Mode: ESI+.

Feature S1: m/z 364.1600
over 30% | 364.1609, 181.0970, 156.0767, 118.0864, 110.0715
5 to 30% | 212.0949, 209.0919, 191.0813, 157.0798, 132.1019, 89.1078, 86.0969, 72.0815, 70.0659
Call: Ion C16H22N5O5+, likely [M+H]+ of C16H21N5O5; structure open. This scan alone may not settle the call. Retention 5.9 min. CE 30.
Possible structures (probability): O=C1CCC(C(=O)N2CCCC2C(=O)NC(Cc2cnc[nH]2)C(=O)O)N1 as [M+H]+ (in silico) 0.13; NC(CCC(=O)O)C(=O)N1CCCC1C(=O)NC(Cc1cnc[nH]1)C(=O)O as [M+H-H2O]+ 0.06; other 0.81
Peak formulas, by exact mass: m/z 364.1609 C16H22N5O5+ (precursor); m/z 209.0919 C10H13N2O3+ (C6H9N3O2 lost); m/z 191.0813 C10H11N2O2+ (C6H11N3O3 lost); m/z 181.0970 C9H13N2O2+ (C7H9N3O3 lost); m/z 156.0767 C6H10N3O2+; m/z 132.1019 C6H14NO2+; m/z 118.0864 C5H12NO2+; m/z 110.0715 C5H8N3+; m/z 89.1078 C4H13N2+; m/z 86.0969 C5H12N+; m/z 72.0815 C4H10N+; m/z 70.0659 C4H8N+

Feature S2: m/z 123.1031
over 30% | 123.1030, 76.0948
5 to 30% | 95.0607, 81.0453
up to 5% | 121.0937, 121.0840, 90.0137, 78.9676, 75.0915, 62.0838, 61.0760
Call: No formula scored well. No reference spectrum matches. Retention 5.7 min. CE 30.

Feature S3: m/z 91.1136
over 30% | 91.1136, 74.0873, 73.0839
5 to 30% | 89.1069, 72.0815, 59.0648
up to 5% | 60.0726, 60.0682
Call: Neutral losses: NH3 to 74.0873. No formula scored well. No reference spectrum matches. Retention 5.5 min. CE 30.

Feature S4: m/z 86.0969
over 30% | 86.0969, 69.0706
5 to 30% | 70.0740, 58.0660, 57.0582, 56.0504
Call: Neutral losses: NH3 to 69.0706. By mass alone: 69.0706 C5H9+. No formula scored well. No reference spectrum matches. Retention 6.0 min. CE 30.

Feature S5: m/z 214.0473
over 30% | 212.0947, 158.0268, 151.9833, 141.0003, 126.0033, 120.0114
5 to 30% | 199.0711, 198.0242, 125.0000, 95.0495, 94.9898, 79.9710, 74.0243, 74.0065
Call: Ion formula probably C6H14NO3S2+. The selected precursor is its M+2 isotope peak. The spectrum may be mixed. Retention 5.5 min. CE 30.

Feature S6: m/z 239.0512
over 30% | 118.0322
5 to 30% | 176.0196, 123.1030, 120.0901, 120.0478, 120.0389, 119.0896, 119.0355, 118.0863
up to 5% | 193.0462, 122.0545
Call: No formula scored well. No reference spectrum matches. Retention 5.6 min. CE 30.

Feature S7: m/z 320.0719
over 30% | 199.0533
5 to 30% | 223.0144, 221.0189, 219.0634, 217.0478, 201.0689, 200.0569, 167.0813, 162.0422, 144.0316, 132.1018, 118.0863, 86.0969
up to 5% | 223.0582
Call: By mass alone: 118.0863 C5H12NO2+, 86.0969 C5H12N+. Tentative formulas, best first: C11H18N3O4S2+ (65% of fragment height). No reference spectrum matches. Retention 5.5 min. CE 30.

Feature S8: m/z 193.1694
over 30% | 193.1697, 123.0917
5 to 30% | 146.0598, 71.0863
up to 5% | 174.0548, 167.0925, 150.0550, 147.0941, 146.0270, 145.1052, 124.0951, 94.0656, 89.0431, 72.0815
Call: Ion C12H21N2+, likely [M+H]+ of C12H20N2; structure open. Retention 5.8 min. CE 30.
Peak formulas, by exact mass: m/z 193.1697 C12H21N2+ (precursor); m/z 123.0917 C7H11N2+ (C5H10 lost); m/z 94.0656 C6H8N+ (C6H13N lost); m/z 72.0815 C4H10N+ (C8H11N lost); m/z 71.0863 C5H11+ (C7H10N2 lost)

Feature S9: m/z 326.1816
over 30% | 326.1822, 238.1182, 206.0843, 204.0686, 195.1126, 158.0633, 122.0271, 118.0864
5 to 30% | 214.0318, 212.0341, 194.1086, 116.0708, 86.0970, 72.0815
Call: By mass alone: 118.0864 C5H12NO2+, 116.0708 C5H10NO2+, 86.0970 C5H12N+, 72.0815 C4H10N+. No formula scored well. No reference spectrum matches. Retention 6.0 min. CE 30.

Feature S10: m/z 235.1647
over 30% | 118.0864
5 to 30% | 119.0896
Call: The ion is C10H23N2O4+. Retention 5.5 min. CE 30.
Peak formulas, by exact mass: m/z 118.0864 C5H12NO2+ (C5H11NO2 lost)

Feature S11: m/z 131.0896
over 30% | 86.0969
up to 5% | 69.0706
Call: The ion is C6H12NO2+. The selected precursor is its M+1 isotope peak. Retention 5.8 min. CE 30.

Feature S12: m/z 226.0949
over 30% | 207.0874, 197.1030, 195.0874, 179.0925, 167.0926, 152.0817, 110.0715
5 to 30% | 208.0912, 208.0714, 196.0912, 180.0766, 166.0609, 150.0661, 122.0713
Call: By mass alone: 152.0817 C7H10N3O+, 122.0713 C6H8N3+, 110.0715 C5H8N3+. No formula scored well. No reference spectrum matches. The spectrum may be mixed. Retention 5.8 min. CE 30.

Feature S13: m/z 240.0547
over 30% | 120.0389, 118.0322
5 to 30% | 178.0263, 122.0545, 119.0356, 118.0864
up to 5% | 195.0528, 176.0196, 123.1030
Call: Ion formula probably C7H15N2O3S2+. The selected precursor is its M+1 isotope peak. Retention 5.5 min. CE 30.

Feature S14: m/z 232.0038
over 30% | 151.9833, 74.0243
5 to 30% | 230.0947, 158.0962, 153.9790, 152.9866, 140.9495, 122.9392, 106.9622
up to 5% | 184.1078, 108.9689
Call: By mass alone: 74.0243 C2H4NO2+. No formula scored well. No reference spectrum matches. The spectrum may be mixed. Retention 5.6 min. CE 30.

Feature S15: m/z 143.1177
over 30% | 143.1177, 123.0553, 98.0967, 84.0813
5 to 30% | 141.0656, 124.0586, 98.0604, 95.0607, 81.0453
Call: Ion formula probably C7H15N2O+. Retention 5.7 min. CE 30.

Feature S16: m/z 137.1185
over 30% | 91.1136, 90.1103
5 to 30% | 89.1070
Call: Neutral losses: CH2O2 to 91.1136. No formula scored well. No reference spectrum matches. Retention 5.5 min. CE 30.

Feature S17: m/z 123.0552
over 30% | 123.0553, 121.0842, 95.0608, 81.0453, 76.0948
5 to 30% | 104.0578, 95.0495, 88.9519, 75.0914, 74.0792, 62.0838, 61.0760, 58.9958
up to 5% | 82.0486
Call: Ion formula probably C6H7N2O+. This scan alone may not settle the call. Retention 5.5 min. CE 30.

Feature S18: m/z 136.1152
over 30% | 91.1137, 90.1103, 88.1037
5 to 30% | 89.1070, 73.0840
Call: Neutral losses: CH2O2 to 90.1103. No formula scored well. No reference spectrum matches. Retention 5.9 min. CE 30.

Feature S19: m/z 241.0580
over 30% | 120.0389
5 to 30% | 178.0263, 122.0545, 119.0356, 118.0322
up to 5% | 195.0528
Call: Ion formula probably C7H15N2O3S2+. The selected precursor is its M+2 isotope peak. Retention 5.5 min. CE 30.

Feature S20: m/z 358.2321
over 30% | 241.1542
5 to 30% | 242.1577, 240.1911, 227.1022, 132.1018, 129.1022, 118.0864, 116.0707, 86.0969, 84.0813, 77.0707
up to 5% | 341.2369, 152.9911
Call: By mass alone: 132.1018 C6H14NO2+, 129.1022 C6H13N2O+, 118.0864 C5H12NO2+, 116.0707 C5H10NO2+, 86.0969 C5H12N+, 84.0813 C5H10N+, 77.0707 C2H9N2O+. No formula scored well. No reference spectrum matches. Retention 5.7 min. CE 30.

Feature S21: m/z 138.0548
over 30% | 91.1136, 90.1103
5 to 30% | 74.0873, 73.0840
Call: Ion formula probably C7H8NO2+. Much of the strong signal is not assigned to this ion. The spectrum may be mixed. Retention 6.0 min. CE 30.

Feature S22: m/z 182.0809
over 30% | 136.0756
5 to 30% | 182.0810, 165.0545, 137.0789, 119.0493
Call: Likely Tyrosine, NC(Cc1ccc(O)cc1)C(=O)O or a close isomer (C9H11NO3, [M+H]+). Class: Carboxylic acids and derivatives. Retention 5.5 min. CE 30.
Possible structures for C9H11NO3 [M+H]+ (probability): Tyrosine, NC(Cc1ccc(O)cc1)C(=O)O 0.44; other 0.56
Peak formulas, by exact mass: m/z 182.0810 C9H12NO3+ (precursor); m/z 165.0545 C9H9O3+ (NH3 lost); m/z 136.0756 C8H10NO+ (CH2O2 lost); m/z 119.0493 C8H7O+ (CH5NO2 lost)

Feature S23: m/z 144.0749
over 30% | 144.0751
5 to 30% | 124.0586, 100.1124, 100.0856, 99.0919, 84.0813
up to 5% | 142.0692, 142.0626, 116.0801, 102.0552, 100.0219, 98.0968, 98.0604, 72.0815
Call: Neutral losses: CO to 116.0801, CO2 to 100.0856. No formula scored well. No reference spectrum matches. Retention 6.0 min. CE 30.

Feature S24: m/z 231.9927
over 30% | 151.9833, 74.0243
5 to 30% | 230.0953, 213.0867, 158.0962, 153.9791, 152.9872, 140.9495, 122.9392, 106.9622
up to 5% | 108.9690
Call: By mass alone: 74.0243 C2H4NO2+. No formula scored well. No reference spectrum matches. Retention 5.5 min. CE 30.

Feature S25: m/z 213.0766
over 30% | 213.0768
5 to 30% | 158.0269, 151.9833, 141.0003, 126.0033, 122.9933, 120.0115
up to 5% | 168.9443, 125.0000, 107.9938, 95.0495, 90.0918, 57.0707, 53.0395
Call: By mass alone: 95.0495 C6H7O+. No formula scored well. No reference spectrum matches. Retention 5.6 min. CE 30.

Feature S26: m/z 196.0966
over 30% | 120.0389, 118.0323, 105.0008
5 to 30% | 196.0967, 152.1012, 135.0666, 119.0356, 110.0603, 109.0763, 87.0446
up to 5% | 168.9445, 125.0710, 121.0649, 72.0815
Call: Ion formula probably C10H14NO3+. Much of the strong signal is not assigned to this ion. Retention 6.0 min. CE 30.

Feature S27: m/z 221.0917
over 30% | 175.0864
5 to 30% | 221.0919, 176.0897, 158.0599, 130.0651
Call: Tentatively Oxindolylalanine, NC(CC1C(=O)Nc2ccccc21)C(=O)O (C11H12N2O3, [M+H]+). Retention 5.9 min. CE 30.
Possible structures for C11H12N2O3 [M+H]+ (probability): Oxindolylalanine, NC(CC1C(=O)Nc2ccccc21)C(=O)O 0.64; O=C(O)C1CC2c3ccccc3NOC2N1 0.04; 2-(3-amino-2-oxo-3,4-dihydro-1H-quinolin-4-yl)acetic acid, NC1C(=O)Nc2ccccc2C1CC(=O)O 0.04; O=C(O)C1CC2(O)c3ccccc3NC2N1 0.03; other 0.25
Peak formulas, by exact mass: m/z 221.0919 C11H13N2O3+ (precursor); m/z 175.0864 C10H11N2O+ (CH2O2 lost); m/z 158.0599 C10H8NO+ (CH5NO2 lost); m/z 130.0651 C9H8N+ (C2H5NO3 lost)

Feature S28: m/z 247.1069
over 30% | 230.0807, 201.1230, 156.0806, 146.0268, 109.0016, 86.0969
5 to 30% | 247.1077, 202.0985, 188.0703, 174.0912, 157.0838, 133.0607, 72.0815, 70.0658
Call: Ion formula probably C13H15N2O3+. Retention 5.5 min. CE 30.

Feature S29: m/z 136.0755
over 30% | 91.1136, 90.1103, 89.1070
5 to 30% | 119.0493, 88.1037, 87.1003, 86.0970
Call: The ion is C8H10NO+. May be an in-source fragment. Much of the strong signal is not assigned to this ion. The spectrum may be mixed. Retention 5.5 min. CE 30.

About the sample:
Organism or sample type: Mus musculus gut microbiota
Mass spectrometer: Thermo Q Exactive Orbitrap
Time: 24 h
Treatment: 13C-inulin
Method: HILIC positive mode
Material: culture medium of fecal microbiota
Dose: 4 g/L
This injection: chromatography: HILIC; SeQuant ZIC-HILIC (150 x 2.1mm, 5um)
Study: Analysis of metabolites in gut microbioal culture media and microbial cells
